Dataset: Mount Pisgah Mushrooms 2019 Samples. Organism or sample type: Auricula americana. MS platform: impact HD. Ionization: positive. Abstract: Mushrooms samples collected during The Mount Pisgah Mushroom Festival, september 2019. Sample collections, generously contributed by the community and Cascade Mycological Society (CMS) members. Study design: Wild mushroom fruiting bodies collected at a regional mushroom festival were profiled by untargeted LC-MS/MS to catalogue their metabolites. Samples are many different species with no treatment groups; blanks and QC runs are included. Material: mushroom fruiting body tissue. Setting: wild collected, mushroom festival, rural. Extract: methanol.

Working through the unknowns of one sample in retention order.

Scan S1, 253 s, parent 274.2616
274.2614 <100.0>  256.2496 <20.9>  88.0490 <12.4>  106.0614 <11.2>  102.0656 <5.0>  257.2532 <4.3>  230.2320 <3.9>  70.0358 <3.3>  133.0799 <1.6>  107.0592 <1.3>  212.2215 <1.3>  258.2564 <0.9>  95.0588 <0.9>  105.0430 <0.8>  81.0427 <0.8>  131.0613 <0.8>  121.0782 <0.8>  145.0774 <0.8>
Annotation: Precursor loses H2O to 256.2496.

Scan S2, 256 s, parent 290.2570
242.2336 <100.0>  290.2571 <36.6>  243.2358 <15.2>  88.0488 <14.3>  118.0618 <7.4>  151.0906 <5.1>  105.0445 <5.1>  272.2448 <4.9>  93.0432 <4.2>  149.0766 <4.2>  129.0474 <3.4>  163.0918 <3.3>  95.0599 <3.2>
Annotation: Candidate ion formulas, none certain: C13H32N5O2+, score 0.10. Low-mass fragments fit 105.0445 C6H5N2+.

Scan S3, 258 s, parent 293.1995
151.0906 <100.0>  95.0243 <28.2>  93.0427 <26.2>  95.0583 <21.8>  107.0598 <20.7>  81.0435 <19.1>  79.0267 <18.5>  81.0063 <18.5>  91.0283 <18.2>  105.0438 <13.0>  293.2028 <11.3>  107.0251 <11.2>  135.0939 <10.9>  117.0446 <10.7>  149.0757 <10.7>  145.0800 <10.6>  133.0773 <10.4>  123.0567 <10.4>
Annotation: Low-mass fragments fit 117.0446 C7H5N2+, 107.0598 C6H7N2+, 95.0243 C4H3N2O+, 91.0283 C5H3N2+.

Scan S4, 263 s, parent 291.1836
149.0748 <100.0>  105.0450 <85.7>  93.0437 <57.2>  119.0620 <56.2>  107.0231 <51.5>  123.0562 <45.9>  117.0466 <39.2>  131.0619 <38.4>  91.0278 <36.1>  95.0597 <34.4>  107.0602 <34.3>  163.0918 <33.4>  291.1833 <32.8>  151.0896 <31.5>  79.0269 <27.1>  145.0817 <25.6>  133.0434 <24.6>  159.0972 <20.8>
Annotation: Low-mass fragments fit 107.0602 C6H7N2+, 105.0450 C6H5N2+, 95.0597 C5H7N2+.

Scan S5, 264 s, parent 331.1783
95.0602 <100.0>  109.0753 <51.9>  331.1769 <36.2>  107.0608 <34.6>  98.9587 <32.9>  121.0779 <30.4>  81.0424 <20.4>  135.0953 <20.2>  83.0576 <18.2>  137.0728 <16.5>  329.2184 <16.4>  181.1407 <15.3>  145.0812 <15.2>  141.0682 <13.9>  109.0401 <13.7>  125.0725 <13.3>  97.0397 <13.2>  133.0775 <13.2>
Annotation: Candidate ion formulas, none certain: C15H28N2O4P+, score 0.18. Low-mass fragments fit 109.0753 C6H9N2+, 109.0401 C5H5N2O+, 107.0608 C6H7N2+, 97.0397 C4H5N2O+, 95.0602 C5H7N2+.

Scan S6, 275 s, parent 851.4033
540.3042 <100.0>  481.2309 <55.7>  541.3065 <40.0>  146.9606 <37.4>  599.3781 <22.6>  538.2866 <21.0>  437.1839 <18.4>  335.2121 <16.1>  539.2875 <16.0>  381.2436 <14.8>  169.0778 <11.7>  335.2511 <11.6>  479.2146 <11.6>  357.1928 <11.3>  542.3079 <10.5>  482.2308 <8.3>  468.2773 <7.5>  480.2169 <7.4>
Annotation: Ion formula probably C48H60NaO12+. A better scan would help confirm this. Estimated probability 0.77.
Ranked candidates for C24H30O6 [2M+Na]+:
  Eplerenone, COC(=O)C1CC2=CC(=O)CCC2(C)C23OC2CC2(C)C(CCC24CCC(=O)O4)C13 (0.30)
  none of these (0.70)

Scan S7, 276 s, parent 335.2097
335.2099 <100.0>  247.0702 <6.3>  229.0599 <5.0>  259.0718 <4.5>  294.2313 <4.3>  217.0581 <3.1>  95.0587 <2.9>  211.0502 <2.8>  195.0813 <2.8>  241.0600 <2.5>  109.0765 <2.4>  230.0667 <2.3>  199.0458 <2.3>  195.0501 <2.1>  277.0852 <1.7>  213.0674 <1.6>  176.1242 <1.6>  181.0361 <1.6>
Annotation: Low-mass fragments fit 109.0765 C6H9N2+.

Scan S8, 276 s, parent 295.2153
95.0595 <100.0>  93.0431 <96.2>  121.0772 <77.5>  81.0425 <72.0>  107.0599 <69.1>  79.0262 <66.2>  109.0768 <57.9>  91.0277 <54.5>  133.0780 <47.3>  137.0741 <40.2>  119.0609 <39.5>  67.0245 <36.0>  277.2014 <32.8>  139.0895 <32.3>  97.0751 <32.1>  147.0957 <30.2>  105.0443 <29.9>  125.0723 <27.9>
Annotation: Low-mass fragments fit 109.0768 C6H9N2+, 107.0599 C6H7N2+, 105.0443 C6H5N2+, 95.0595 C5H7N2+.

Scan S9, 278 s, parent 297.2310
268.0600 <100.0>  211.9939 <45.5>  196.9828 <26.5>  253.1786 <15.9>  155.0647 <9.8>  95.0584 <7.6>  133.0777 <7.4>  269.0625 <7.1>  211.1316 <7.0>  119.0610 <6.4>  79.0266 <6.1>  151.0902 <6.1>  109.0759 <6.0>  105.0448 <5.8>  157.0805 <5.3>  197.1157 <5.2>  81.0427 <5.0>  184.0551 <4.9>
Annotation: Low-mass fragments fit 109.0759 C6H9N2+, 105.0448 C6H5N2+.

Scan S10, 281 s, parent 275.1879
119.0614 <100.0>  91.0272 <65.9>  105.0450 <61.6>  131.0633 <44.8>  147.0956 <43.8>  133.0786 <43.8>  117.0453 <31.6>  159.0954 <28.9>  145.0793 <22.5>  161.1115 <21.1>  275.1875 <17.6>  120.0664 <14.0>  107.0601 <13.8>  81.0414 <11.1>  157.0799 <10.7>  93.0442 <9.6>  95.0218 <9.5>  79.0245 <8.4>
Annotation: Low-mass fragments fit 107.0601 C6H7N2+, 105.0450 C6H5N2+, 93.0442 C5H5N2+.

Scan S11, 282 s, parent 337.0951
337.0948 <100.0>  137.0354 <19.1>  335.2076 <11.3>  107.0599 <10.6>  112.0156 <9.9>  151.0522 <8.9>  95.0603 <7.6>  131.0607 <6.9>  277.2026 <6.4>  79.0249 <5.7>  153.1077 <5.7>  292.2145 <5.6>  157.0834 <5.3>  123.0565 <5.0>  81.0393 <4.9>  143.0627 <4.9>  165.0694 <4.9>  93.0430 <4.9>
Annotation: Low-mass fragments fit 131.0607 C8H7N2+, 107.0599 C6H7N2+, 95.0603 C5H7N2+.

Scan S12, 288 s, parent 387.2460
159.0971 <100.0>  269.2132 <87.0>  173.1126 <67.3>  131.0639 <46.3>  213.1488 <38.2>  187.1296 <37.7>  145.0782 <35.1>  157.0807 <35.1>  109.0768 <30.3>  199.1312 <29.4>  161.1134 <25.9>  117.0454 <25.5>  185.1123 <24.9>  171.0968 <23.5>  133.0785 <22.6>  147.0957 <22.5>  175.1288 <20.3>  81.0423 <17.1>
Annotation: Low-mass fragments fit 109.0768 C6H9N2+.

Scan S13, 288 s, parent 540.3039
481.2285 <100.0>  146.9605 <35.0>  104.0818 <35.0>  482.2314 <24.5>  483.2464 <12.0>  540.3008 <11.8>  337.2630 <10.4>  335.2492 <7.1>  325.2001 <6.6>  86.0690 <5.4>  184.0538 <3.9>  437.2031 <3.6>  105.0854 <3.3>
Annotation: Precursor loses C3H9N to 481.2285. Low-mass fragments fit 104.0818 C3H10N3O+.

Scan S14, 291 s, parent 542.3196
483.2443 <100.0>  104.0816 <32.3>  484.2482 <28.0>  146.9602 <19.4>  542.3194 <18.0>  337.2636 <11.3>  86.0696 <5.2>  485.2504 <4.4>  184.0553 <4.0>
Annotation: Precursor loses C3H9N to 483.2443. Low-mass fragments fit 104.0816 C3H10N3O+.

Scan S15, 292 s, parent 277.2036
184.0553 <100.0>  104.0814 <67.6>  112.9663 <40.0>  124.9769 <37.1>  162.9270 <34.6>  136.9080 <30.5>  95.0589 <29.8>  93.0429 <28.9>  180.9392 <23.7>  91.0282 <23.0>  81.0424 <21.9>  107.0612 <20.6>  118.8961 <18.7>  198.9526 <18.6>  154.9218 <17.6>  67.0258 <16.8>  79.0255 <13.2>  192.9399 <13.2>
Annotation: Low-mass fragments fit 104.0814 C3H10N3O+.

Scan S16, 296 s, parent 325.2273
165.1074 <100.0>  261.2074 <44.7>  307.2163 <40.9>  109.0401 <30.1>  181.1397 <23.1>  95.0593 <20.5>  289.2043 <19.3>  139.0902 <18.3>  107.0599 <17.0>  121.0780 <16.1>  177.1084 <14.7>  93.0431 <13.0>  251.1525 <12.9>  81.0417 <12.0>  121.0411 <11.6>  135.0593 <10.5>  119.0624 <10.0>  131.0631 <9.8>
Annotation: Precursor loses H2O to 307.2163, 2 H2O to 289.2043. Low-mass fragments fit 109.0401 C5H5N2O+, 107.0599 C6H7N2+.

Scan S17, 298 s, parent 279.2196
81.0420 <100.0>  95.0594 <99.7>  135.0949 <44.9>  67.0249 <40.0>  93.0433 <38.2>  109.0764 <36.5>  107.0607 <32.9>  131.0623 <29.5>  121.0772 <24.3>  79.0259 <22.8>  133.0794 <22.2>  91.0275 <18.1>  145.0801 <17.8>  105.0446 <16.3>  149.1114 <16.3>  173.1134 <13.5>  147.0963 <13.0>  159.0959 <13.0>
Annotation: Low-mass fragments fit 109.0764 C6H9N2+, 107.0607 C6H7N2+, 105.0446 C6H5N2+.

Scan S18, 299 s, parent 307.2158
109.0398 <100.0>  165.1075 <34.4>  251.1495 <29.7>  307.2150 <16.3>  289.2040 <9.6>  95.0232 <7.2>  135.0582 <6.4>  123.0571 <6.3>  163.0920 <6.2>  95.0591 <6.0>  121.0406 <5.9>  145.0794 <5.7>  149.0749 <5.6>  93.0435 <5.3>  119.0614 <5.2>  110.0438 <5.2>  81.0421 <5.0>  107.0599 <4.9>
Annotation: Low-mass fragments fit 95.0232 C4H3N2O+.

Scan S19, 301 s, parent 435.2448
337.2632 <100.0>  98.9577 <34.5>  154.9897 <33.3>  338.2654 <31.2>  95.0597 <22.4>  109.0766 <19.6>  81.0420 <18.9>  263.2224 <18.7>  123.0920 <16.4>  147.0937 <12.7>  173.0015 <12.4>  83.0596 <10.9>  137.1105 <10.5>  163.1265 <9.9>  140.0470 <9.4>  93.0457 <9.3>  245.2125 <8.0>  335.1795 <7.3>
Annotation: Low-mass fragments fit 123.0920 C7H11N2+, 109.0766 C6H9N2+, 95.0597 C5H7N2+, 83.0596 C4H7N2+.

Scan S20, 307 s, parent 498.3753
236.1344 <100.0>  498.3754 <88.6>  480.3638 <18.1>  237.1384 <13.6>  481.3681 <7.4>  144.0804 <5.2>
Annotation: Precursor loses H2O to 480.3638. Low-mass fragments fit 144.0804 C10H10N+.

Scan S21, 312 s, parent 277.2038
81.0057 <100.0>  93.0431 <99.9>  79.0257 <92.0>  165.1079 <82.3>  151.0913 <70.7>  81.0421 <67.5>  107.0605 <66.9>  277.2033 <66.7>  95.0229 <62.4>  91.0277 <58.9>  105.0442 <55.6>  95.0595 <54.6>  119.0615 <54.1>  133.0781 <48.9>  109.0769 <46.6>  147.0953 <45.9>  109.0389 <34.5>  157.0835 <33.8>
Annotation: Low-mass fragments fit 109.0769 C6H9N2+, 107.0605 C6H7N2+, 105.0442 C6H5N2+.

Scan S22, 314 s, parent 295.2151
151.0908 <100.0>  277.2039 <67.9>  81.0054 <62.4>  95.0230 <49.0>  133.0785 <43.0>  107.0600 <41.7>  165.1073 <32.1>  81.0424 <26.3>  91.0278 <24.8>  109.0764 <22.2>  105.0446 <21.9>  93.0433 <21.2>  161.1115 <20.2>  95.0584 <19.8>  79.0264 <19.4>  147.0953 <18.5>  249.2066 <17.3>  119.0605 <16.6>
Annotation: Precursor loses H2O to 277.2039. Low-mass fragments fit 119.0605 C7H7N2+, 109.0764 C6H9N2+, 107.0600 C6H7N2+, 105.0446 C6H5N2+.

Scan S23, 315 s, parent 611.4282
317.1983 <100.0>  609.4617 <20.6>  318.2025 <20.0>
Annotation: Candidate ion formulas, none certain: C33H59N2O8+, score 0.15.

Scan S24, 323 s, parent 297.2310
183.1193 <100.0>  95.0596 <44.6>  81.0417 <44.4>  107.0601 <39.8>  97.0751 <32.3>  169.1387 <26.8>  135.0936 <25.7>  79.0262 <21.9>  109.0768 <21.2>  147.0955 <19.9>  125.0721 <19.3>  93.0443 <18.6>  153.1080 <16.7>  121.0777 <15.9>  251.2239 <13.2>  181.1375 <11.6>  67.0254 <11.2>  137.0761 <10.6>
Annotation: Precursor loses CH2O2 to 251.2239. Low-mass fragments fit 109.0768 C6H9N2+, 107.0601 C6H7N2+, 95.0596 C5H7N2+, 93.0443 C5H5N2+.

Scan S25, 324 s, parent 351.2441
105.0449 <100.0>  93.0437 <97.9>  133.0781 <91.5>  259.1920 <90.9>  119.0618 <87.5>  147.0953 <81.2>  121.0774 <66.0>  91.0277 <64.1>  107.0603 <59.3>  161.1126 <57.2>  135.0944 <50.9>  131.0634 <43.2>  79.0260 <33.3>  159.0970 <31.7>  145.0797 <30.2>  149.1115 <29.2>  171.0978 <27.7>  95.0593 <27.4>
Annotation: Ion formula probably C23H31N2O+. A better scan would help confirm this. Some main peaks are unassigned, so the spectrum may be mixed.
